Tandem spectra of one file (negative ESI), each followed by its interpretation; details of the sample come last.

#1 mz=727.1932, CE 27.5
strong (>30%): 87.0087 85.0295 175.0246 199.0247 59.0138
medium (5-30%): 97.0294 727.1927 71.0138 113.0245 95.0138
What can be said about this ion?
C28H39O22-; most likely C28H40O22 as [M-H]-. No structure assigned. (p = 0.75).
Peak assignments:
- 727.1927: C28H39O22- precursor
- 199.0247: C8H7O6-
- 175.0246: C6H7O6-
- 113.0245: C5H5O3-
- 97.0294: C5H5O2-
- 95.0138: C5H3O2-
- 87.0087: C3H3O3-
- 85.0295: C4H5O2-
- 71.0138: C3H3O2-
- 59.0138: C2H3O2-

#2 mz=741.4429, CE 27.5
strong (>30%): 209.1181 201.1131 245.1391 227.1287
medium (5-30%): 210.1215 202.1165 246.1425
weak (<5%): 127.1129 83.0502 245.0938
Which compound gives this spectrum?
Tentative composition C39H65O13-. (p = 0.59).
Peak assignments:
- 227.1287: C12H19O4-
- 209.1181: C12H17O3-
- 201.1131: C10H17O4-
- 127.1129: C8H15O-
- 83.0502: C5H7O-

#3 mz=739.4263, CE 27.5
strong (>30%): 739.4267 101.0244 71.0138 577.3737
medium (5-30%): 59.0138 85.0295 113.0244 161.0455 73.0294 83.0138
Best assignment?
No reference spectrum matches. No confident formula. Losses from the precursor: C6H10O5 to 577.3737. Low-mass fragments fit 113.0244 C5H5O3-, 101.0244 C4H5O3-, 85.0295 C4H5O2-, 83.0138 C4H3O2-, 73.0294 C3H5O2-, 71.0138 C3H3O2-, 59.0138 C2H3O2-.

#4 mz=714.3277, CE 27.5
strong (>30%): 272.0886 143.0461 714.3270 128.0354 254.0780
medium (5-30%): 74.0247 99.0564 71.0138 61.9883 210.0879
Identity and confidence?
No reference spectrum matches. No confident formula. Low-mass fragments fit 143.0461 C5H7N2O3-, 128.0354 C5H6NO3-, 99.0564 C4H7N2O-, 74.0247 C2H4NO2-, 71.0138 C3H3O2-.

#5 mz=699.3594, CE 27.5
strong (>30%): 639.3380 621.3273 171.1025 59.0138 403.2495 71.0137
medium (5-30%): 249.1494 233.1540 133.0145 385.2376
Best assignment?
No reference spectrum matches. No confident formula. Low-mass fragments fit 71.0137 C3H3O2-, 59.0138 C2H3O2-.

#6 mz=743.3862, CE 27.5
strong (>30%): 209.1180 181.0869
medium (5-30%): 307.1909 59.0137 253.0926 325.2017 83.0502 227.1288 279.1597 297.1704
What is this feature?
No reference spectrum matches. No confident formula. Low-mass fragments fit 83.0502 C5H7O-, 59.0137 C2H3O2-.

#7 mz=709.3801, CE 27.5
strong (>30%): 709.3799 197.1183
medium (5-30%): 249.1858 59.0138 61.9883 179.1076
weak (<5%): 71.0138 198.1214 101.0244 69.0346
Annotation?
C37H57O13-; most likely C37H58O13 as [M-H]-. No structure assigned. (p = 0.83).
Peak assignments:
- 709.3799: C37H57O13- precursor
- 249.1858: C16H25O2-
- 197.1183: C11H17O3-
- 179.1076: C11H15O2-
- 101.0244: C4H5O3-
- 71.0138: C3H3O2-
- 69.0346: C4H5O-
- 59.0138: C2H3O2-

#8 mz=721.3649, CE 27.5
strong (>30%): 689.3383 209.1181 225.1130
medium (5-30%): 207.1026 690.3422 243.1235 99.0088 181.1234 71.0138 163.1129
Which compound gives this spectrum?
C34H57O16-; most likely C34H58O16 as [M-H]-. No structure assigned. (p = 0.80).
Peak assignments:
- 225.1130: C12H17O4-
- 209.1181: C12H17O3-
- 207.1026: C12H15O3-
- 181.1234: C11H17O2-
- 163.1129: C11H15O-
- 99.0088: C4H3O3-
- 71.0138: C3H3O2-

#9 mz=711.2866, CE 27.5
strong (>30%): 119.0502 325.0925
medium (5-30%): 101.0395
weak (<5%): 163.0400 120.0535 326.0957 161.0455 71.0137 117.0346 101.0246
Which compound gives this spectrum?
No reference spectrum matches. No confident formula. Low-mass fragments fit 119.0502 C8H7O-, 101.0395 C8H5-.

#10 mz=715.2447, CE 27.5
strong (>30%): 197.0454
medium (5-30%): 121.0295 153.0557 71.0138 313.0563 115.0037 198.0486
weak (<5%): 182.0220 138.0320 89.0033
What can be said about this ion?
Tentative composition C32H43O18-. (p = 0.85).
Peak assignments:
- 197.0454: C9H9O5-
- 153.0557: C8H9O3-
- 121.0295: C7H5O2-
- 115.0037: C4H3O4-
- 71.0138: C3H3O2-

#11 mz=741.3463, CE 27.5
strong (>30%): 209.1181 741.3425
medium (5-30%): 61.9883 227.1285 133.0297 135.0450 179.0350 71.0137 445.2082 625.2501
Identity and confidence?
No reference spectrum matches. No confident formula. Low-mass fragments fit 71.0137 C3H3O2-.

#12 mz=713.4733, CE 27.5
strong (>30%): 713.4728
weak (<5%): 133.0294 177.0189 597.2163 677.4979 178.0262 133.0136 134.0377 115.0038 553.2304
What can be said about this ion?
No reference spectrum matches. No confident formula. Losses from the precursor: HCl to 677.4979. Low-mass fragments fit 115.0038 C4H3O4-.

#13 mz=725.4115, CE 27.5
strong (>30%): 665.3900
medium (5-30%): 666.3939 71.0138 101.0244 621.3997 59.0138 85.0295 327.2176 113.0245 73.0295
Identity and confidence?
C38H61O13-; most likely C36H58O11 as [M+CH3COO]-. No structure assigned.

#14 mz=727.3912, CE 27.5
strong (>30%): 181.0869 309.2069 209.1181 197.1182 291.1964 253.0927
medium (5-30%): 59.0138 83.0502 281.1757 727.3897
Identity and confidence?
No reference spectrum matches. No confident formula. Low-mass fragments fit 83.0502 C5H7O-, 59.0138 C2H3O2-.

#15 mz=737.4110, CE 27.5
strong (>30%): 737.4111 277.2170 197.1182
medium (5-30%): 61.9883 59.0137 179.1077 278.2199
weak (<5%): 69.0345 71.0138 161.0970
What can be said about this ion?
Tentative composition C39H61O13-.

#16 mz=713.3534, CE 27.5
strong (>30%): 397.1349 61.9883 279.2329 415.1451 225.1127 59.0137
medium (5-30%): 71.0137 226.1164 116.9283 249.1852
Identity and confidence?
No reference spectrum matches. No confident formula. Low-mass fragments fit 71.0137 C3H3O2-, 59.0137 C2H3O2-.

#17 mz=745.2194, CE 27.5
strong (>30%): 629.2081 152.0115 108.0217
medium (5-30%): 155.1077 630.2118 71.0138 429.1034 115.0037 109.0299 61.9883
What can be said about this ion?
Tentative composition C32H41O20-. (p = 0.82).
Peak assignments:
- 155.1077: C9H15O2-
- 152.0115: C7H4O4-•
- 115.0037: C4H3O4-
- 109.0299: C6H5O2-
- 108.0217: C6H4O2-•
- 71.0138: C3H3O2-

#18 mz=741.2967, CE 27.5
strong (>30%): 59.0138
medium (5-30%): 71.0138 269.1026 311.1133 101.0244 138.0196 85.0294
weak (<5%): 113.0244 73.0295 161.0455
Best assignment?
Tentative composition C35H49O17-. (p = 0.66).
Peak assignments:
- 161.0455: C6H9O5-
- 113.0244: C5H5O3-
- 101.0244: C4H5O3-
- 85.0294: C4H5O2-
- 73.0295: C3H5O2-
- 71.0138: C3H3O2-
- 59.0138: C2H3O2-

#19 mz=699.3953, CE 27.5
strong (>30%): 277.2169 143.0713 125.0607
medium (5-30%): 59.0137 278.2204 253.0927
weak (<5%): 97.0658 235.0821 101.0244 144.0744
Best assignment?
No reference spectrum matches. No confident formula. Low-mass fragments fit 143.0713 C7H11O3-, 125.0607 C7H9O2-, 59.0137 C2H3O2-.

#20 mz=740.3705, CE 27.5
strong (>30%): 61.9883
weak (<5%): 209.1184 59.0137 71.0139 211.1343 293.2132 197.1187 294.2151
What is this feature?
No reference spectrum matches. Tentative formulas, best first: C46H50N3O6- (score 0.21, explains 94%).

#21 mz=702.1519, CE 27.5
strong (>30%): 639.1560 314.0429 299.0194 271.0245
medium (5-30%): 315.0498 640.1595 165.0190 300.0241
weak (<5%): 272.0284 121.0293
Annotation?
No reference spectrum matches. No confident formula.

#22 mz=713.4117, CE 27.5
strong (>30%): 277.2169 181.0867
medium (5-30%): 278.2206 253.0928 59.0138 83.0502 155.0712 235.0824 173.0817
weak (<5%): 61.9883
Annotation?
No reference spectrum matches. No confident formula. Low-mass fragments fit 83.0502 C5H7O-, 59.0138 C2H3O2-.

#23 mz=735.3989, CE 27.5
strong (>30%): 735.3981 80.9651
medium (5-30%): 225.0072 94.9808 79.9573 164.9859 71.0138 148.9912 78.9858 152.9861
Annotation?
C36H63O13S-; most likely C36H64O13S as [M-H]-. No structure assigned. Class: Glycerolipids. (p = 0.88).
Peak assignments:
- 735.3981: C36H63O13S- precursor
- 225.0072: C6H9O7S-
- 164.9859: C4H5O5S-
- 152.9861: C3H5O5S-
- 148.9912: C4H5O4S-
- 94.9808: CH3O3S-
- 80.9651: HO3S-
- 78.9858: CH3O2S-
- 71.0138: C3H3O2-

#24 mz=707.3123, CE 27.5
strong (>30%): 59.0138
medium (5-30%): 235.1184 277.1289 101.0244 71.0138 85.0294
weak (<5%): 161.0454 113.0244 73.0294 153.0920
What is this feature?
Tentative composition C32H51O17-. (p = 0.83).
Peak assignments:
- 235.1184: C10H19O6-
- 161.0454: C6H9O5-
- 101.0244: C4H5O3-
- 85.0294: C4H5O2-
- 71.0138: C3H3O2-
- 59.0138: C2H3O2-

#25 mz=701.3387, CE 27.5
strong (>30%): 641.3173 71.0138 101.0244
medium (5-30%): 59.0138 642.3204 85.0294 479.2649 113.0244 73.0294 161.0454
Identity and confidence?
C34H53O15-; most likely C32H50O13 as [M+CH3COO]-. No structure assigned. (p = 0.97).
Peak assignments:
- 479.2649: C26H39O8-
- 161.0454: C6H9O5-
- 113.0244: C5H5O3-
- 101.0244: C4H5O3-
- 85.0294: C4H5O2-
- 73.0294: C3H5O2-
- 71.0138: C3H3O2-
- 59.0138: C2H3O2-
Ranked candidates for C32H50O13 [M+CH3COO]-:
- Steviolbioside, C=C1CC23CCC4C(C)(C(=O)O)CCCC4(C)C2CCC1(OC1OC(CO)C(O)C(O)C1OC1OC(CO)C(O)C(O)C1O)C3: 17%
- something else: 83%

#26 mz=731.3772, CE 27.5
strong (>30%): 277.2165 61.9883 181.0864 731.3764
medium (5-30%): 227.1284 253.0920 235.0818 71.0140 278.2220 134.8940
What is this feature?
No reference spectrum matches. No confident formula. Low-mass fragments fit 71.0140 C3H3O2-.

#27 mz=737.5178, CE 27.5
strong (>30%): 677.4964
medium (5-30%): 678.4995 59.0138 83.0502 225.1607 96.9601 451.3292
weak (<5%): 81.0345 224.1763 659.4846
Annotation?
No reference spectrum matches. No confident formula. Low-mass fragments fit 83.0502 C5H7O-, 59.0138 C2H3O2-.

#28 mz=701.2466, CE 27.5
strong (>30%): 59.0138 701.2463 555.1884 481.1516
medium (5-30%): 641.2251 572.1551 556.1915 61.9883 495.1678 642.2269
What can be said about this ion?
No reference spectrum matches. Tentative formulas, best first: C33H38FN4O12- (score 0.88, explains 100%). Assuming C33H38FN4O12-: assigned ions: 572.1551 C26H26N3O12-, 59.0138 C2H3O2-. Losses from the precursor: C6H10O4 to 555.1884.

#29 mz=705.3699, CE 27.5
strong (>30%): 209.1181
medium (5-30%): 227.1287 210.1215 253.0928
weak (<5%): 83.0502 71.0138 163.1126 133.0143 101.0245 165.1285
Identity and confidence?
Tentative composition C34H57O15-. (p = 0.51).
Peak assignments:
- 253.0928: C9H17O8-
- 227.1287: C12H19O4-
- 209.1181: C12H17O3-
- 83.0502: C5H7O-

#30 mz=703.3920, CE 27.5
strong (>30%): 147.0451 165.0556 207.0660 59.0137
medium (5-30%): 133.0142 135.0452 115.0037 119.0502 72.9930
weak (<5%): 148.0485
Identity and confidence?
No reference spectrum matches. No confident formula. Low-mass fragments fit 119.0502 C8H7O-, 115.0037 C4H3O4-, 72.9930 C2HO3-, 59.0137 C2H3O2-.

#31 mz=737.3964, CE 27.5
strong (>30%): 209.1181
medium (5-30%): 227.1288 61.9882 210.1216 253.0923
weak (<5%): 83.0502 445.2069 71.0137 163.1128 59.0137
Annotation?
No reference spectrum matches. No confident formula.

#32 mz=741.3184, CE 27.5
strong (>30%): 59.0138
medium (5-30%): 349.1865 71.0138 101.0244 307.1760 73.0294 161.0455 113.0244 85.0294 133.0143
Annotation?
Tentative composition C32H53O19-. (p = 0.81).
Peak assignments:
- 161.0455: C6H9O5-
- 133.0143: C4H5O5-
- 113.0244: C5H5O3-
- 101.0244: C4H5O3-
- 85.0294: C4H5O2-
- 73.0294: C3H5O2-
- 71.0138: C3H3O2-
- 59.0138: C2H3O2-

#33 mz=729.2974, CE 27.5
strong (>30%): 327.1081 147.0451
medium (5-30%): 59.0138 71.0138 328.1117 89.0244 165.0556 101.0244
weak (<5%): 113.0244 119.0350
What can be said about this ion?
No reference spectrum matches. No confident formula. Low-mass fragments fit 101.0244 C4H5O3-, 89.0244 C3H5O3-, 71.0138 C3H3O2-, 59.0138 C2H3O2-.

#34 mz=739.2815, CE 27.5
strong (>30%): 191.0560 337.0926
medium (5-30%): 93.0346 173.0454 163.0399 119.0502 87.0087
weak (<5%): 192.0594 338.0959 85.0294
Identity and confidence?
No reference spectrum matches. No confident formula. Low-mass fragments fit 119.0502 C8H7O-, 93.0346 C6H5O-, 87.0087 C3H3O3-.

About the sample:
Species named by the depositors: Solanum nigrum
Mass spectrometer: Q Exactive
Study: Reference metabolome of Solanum nigrum, several tissues, redundant spectra removed
